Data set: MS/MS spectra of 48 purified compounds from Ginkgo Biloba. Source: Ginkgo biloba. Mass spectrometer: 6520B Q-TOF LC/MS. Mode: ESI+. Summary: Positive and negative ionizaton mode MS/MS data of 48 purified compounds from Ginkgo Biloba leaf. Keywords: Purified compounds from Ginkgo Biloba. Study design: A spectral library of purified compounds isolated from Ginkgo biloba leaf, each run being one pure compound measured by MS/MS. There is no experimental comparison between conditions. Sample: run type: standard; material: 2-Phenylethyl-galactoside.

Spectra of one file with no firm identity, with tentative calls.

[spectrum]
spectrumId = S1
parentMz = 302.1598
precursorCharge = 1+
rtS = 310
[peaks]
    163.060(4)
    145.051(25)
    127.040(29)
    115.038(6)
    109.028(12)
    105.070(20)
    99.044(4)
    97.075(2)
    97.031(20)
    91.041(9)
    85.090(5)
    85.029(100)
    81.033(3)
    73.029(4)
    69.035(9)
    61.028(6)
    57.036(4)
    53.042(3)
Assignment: The ion is C14H24NO6+. This scan alone may not settle the call.

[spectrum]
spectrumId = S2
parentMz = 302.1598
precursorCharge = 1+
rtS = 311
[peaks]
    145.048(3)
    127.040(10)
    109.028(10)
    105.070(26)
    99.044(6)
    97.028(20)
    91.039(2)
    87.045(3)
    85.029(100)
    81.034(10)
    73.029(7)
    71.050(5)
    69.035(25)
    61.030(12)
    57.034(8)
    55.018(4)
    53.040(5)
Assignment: [M+NH4]+ of C14H20O6; a weak lead is Phenylethyl 2-Glucoside, OCC1OC(OCCc2ccccc2)C(O)C(O)C1O or something close to it.
Possible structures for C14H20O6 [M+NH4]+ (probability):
  Phenylethyl 2-Glucoside, OCC1OC(OCCc2ccccc2)C(O)C(O)C1O (67%)
  something else (33%)
Annotated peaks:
  m/z 57.034 C3H5O+
  m/z 73.029 C3H5O2+
  m/z 81.034 C5H5O+
  m/z 85.029 C4H5O2+
  m/z 97.028 C5H5O2+
  m/z 99.044 C5H7O2+
  m/z 105.070 C8H9+ loss of C6H15NO6
  m/z 109.028 C6H5O2+ loss of C8H19NO4
  m/z 127.040 C6H7O3+ loss of C8H17NO3

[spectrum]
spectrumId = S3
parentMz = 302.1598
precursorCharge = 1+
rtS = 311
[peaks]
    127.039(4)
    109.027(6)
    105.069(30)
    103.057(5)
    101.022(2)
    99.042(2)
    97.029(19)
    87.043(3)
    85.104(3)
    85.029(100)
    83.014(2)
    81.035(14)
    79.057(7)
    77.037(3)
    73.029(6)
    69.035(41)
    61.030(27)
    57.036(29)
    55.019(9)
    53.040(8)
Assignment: [M+NH4]+ of C14H20O6; a weak lead is Phenylethyl 2-Glucoside, OCC1OC(OCCc2ccccc2)C(O)C(O)C1O or something close to it. Class: Organooxygen compounds.
Possible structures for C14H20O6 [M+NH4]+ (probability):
  Phenylethyl 2-Glucoside, OCC1OC(OCCc2ccccc2)C(O)C(O)C1O (67%)
  something else (33%)
Annotated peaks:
  m/z 73.029 C3H5O2+
  m/z 85.029 C4H5O2+
  m/z 97.029 C5H5O2+
  m/z 105.069 C8H9+ loss of C6H15NO6
  m/z 127.039 C6H7O3+ loss of C8H17NO3

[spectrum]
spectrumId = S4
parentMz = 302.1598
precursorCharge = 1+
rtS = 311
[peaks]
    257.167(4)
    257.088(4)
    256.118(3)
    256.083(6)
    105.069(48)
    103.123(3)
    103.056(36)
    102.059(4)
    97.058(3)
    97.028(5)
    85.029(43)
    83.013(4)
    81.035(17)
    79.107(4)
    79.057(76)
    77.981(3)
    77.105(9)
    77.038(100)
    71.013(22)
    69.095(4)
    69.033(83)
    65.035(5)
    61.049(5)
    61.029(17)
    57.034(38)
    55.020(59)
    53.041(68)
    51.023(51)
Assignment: [M+NH4]+ of C14H20O6; a weak lead is Phenylethyl 2-Glucoside, OCC1OC(OCCc2ccccc2)C(O)C(O)C1O or something close to it.
Possible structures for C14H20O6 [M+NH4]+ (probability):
  Phenylethyl 2-Glucoside, OCC1OC(OCCc2ccccc2)C(O)C(O)C1O (33%)
  something else (67%)
Annotated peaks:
  m/z 51.023 C4H3+
  m/z 57.034 C3H5O+
  m/z 61.029 C2H5O2+
  m/z 69.033 C4H5O+
  m/z 71.013 C3H3O2+
  m/z 77.038 C6H5+
  m/z 83.013 C4H3O2+
  m/z 85.029 C4H5O2+
  m/z 97.028 C5H5O2+
  m/z 105.069 C8H9+ loss of C6H15NO6

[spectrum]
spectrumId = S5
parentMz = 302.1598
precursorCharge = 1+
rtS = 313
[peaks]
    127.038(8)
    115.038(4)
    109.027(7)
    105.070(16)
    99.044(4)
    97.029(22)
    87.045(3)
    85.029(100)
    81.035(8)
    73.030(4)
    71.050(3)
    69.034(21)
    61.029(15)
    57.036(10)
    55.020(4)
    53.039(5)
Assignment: [M+NH4]+ of C14H20O6; probably Phenylethyl 2-Glucoside, OCC1OC(OCCc2ccccc2)C(O)C(O)C1O or a near isomer.
Possible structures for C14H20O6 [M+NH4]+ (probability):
  Phenylethyl 2-Glucoside, OCC1OC(OCCc2ccccc2)C(O)C(O)C1O (87%)
  something else (13%)
Annotated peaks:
  m/z 53.039 C4H5+
  m/z 61.029 C2H5O2+
  m/z 69.034 C4H5O+
  m/z 85.029 C4H5O2+
  m/z 97.029 C5H5O2+
  m/z 99.044 C5H7O2+
  m/z 105.070 C8H9+ loss of C6H15NO6
  m/z 115.038 C5H7O3+ loss of C9H17NO3
  m/z 127.038 C6H7O3+ loss of C8H17NO3

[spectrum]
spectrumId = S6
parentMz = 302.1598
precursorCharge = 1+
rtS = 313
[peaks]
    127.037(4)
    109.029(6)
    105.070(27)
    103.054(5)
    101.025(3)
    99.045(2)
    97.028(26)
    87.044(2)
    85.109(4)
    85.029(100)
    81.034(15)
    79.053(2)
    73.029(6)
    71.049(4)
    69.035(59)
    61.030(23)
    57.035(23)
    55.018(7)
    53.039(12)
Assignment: [M+NH4]+ of C14H20O6; a weak lead is Phenylethyl 2-Glucoside, OCC1OC(OCCc2ccccc2)C(O)C(O)C1O or something close to it.
Possible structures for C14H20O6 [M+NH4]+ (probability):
  Phenylethyl 2-Glucoside, OCC1OC(OCCc2ccccc2)C(O)C(O)C1O (67%)
  something else (33%)
Annotated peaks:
  m/z 53.039 C4H5+
  m/z 55.018 C3H3O+
  m/z 71.049 C4H7O+
  m/z 73.029 C3H5O2+
  m/z 81.034 C5H5O+
  m/z 85.029 C4H5O2+
  m/z 97.028 C5H5O2+
  m/z 103.054 C8H7+ loss of C6H17NO6
  m/z 105.070 C8H9+ loss of C6H15NO6
  m/z 109.029 C6H5O2+ loss of C8H19NO4

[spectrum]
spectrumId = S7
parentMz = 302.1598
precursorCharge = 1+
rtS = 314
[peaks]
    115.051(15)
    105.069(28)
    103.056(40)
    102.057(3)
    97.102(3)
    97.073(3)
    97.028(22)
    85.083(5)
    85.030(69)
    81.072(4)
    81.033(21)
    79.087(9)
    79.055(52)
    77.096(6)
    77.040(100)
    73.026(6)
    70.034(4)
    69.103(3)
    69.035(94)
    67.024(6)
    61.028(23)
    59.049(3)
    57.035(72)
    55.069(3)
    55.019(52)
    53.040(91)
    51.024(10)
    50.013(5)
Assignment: [M+NH4]+ of C14H20O6; a weak lead is Phenylethyl 2-Glucoside, OCC1OC(OCCc2ccccc2)C(O)C(O)C1O or something close to it.

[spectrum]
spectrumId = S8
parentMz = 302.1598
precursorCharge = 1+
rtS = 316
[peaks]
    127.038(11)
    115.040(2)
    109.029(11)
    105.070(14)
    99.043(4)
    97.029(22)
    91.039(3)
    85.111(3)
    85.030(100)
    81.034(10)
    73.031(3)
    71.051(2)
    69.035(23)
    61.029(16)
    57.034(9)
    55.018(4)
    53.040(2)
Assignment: The ion is C14H24NO6+. This scan alone may not settle the call.

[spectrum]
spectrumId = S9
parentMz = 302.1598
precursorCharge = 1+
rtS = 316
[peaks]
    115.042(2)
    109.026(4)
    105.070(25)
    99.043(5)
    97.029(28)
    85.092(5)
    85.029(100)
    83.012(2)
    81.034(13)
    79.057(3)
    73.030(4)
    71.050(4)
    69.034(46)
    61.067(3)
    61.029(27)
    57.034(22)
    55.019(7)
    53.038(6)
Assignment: [M+NH4]+ of C14H20O6; a weak lead is Phenylethyl 2-Glucoside, OCC1OC(OCCc2ccccc2)C(O)C(O)C1O or something close to it. Class: Organooxygen compounds.
Possible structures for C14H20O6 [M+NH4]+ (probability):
  Phenylethyl 2-Glucoside, OCC1OC(OCCc2ccccc2)C(O)C(O)C1O (67%)
  something else (33%)
Annotated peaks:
  m/z 53.038 C4H5+
  m/z 55.019 C3H3O+
  m/z 57.034 C3H5O+
  m/z 61.029 C2H5O2+
  m/z 69.034 C4H5O+
  m/z 81.034 C5H5O+
  m/z 85.029 C4H5O2+
  m/z 97.029 C5H5O2+
  m/z 99.043 C5H7O2+
  m/z 105.070 C8H9+ loss of C6H15NO6

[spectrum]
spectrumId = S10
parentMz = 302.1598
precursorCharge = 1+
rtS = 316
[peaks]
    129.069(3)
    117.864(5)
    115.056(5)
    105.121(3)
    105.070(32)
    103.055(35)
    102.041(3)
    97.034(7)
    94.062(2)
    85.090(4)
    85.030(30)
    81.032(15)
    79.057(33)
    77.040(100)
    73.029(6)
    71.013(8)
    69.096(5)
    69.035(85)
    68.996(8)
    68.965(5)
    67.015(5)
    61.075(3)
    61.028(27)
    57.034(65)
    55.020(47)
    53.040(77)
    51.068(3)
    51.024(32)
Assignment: The ion is C14H24NO6+.

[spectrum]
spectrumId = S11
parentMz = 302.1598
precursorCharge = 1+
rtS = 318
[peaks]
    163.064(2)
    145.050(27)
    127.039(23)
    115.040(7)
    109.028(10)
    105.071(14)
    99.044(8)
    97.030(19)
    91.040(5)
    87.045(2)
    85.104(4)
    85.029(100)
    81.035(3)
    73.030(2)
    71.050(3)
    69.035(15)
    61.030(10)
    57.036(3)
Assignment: [M+NH4]+ of C14H20O6; a weak lead is Phenylethyl 2-Glucoside, OCC1OC(OCCc2ccccc2)C(O)C(O)C1O or something close to it. This scan alone may not settle the call.
Possible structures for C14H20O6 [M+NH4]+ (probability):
  Phenylethyl 2-Glucoside, OCC1OC(OCCc2ccccc2)C(O)C(O)C1O (27%)
  something else (73%)
Annotated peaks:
  m/z 85.029 C4H5O2+
  m/z 99.044 C5H7O2+
  m/z 109.028 C6H5O2+ loss of C8H19NO4
  m/z 115.040 C5H7O3+ loss of C9H17NO3
  m/z 127.039 C6H7O3+ loss of C8H17NO3
  m/z 145.050 C6H9O4+ loss of C8H15NO2

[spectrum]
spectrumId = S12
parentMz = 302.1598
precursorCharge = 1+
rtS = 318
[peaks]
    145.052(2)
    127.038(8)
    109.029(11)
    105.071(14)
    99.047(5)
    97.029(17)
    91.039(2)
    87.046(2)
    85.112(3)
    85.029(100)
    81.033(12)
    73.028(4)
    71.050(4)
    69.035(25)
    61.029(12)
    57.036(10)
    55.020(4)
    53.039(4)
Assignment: [M+NH4]+ of C14H20O6; a weak lead is Phenylethyl 2-Glucoside, OCC1OC(OCCc2ccccc2)C(O)C(O)C1O or something close to it. This scan alone may not settle the call.
Possible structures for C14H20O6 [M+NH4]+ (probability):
  Phenylethyl 2-Glucoside, OCC1OC(OCCc2ccccc2)C(O)C(O)C1O (27%)
  something else (73%)
Annotated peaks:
  m/z 53.039 C4H5+
  m/z 61.029 C2H5O2+
  m/z 71.050 C4H7O+
  m/z 81.033 C5H5O+
  m/z 85.029 C4H5O2+
  m/z 97.029 C5H5O2+
  m/z 109.029 C6H5O2+ loss of C8H19NO4
  m/z 127.038 C6H7O3+ loss of C8H17NO3

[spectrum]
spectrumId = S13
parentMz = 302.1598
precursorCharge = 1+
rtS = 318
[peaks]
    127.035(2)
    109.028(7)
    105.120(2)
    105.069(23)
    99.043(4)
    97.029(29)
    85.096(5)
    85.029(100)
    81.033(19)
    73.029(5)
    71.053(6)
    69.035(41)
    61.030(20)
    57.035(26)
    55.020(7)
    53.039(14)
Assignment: [M+NH4]+ of C14H20O6; a weak lead is Phenylethyl 2-Glucoside, OCC1OC(OCCc2ccccc2)C(O)C(O)C1O or something close to it.
Possible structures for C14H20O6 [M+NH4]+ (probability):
  Phenylethyl 2-Glucoside, OCC1OC(OCCc2ccccc2)C(O)C(O)C1O (67%)
  something else (33%)
Annotated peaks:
  m/z 53.039 C4H5+
  m/z 73.029 C3H5O2+
  m/z 81.033 C5H5O+
  m/z 85.029 C4H5O2+
  m/z 97.029 C5H5O2+
  m/z 99.043 C5H7O2+
  m/z 105.069 C8H9+ loss of C6H15NO6
  m/z 109.028 C6H5O2+ loss of C8H19NO4

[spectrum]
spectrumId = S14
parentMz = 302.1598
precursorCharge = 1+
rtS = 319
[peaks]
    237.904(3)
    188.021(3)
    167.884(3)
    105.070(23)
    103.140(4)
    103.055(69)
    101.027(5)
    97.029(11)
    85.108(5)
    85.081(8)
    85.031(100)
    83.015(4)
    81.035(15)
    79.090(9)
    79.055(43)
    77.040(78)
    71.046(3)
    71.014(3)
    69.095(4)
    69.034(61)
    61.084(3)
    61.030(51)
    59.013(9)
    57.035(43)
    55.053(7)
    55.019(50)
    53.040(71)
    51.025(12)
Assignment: The ion is C14H24NO6+.

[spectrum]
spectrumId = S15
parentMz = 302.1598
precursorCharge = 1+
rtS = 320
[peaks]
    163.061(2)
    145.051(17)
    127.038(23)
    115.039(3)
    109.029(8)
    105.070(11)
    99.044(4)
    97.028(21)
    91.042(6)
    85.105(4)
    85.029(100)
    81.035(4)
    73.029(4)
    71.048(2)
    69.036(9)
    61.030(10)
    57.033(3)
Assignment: [M+NH4]+ of C14H20O6; a weak lead is Phenylethyl 2-Glucoside, OCC1OC(OCCc2ccccc2)C(O)C(O)C1O or something close to it. This scan alone may not settle the call.
Possible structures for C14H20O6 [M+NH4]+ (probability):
  Phenylethyl 2-Glucoside, OCC1OC(OCCc2ccccc2)C(O)C(O)C1O (27%)
  something else (73%)
Annotated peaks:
  m/z 85.029 C4H5O2+
  m/z 97.028 C5H5O2+
  m/z 99.044 C5H7O2+
  m/z 105.070 C8H9+ loss of C6H15NO6
  m/z 109.029 C6H5O2+ loss of C8H19NO4
  m/z 127.038 C6H7O3+ loss of C8H17NO3

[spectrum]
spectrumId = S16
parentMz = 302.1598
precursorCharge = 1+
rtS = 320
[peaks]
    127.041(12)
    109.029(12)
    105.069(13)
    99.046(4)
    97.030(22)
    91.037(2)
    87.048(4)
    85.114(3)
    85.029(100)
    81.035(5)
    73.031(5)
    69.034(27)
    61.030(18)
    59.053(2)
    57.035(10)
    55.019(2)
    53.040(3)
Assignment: The ion is C14H24NO6+. This scan alone may not settle the call.

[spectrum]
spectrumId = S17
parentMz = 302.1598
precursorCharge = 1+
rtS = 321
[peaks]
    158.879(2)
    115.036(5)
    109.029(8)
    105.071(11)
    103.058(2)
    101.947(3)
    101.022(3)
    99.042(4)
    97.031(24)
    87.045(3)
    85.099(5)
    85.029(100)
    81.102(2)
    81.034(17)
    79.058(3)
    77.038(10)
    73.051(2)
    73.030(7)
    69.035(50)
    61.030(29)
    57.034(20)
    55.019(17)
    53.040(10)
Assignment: [M+NH4]+ of C14H20O6; a weak lead is Phenylethyl 2-Glucoside, OCC1OC(OCCc2ccccc2)C(O)C(O)C1O or something close to it. This scan alone may not settle the call.
Possible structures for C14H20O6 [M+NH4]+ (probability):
  Phenylethyl 2-Glucoside, OCC1OC(OCCc2ccccc2)C(O)C(O)C1O (27%)
  something else (73%)
Annotated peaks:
  m/z 57.034 C3H5O+
  m/z 77.038 C6H5+
  m/z 81.034 C5H5O+
  m/z 85.029 C4H5O2+
  m/z 105.071 C8H9+ loss of C6H15NO6

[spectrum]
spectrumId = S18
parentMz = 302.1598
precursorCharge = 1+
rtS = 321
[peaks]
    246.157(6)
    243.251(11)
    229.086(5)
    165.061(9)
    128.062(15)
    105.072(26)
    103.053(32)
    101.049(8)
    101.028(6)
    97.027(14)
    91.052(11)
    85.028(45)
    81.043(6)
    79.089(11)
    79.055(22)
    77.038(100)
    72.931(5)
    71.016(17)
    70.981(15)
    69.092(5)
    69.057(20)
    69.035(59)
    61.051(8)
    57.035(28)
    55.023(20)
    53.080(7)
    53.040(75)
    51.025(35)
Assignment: The ion is C14H24NO6+.
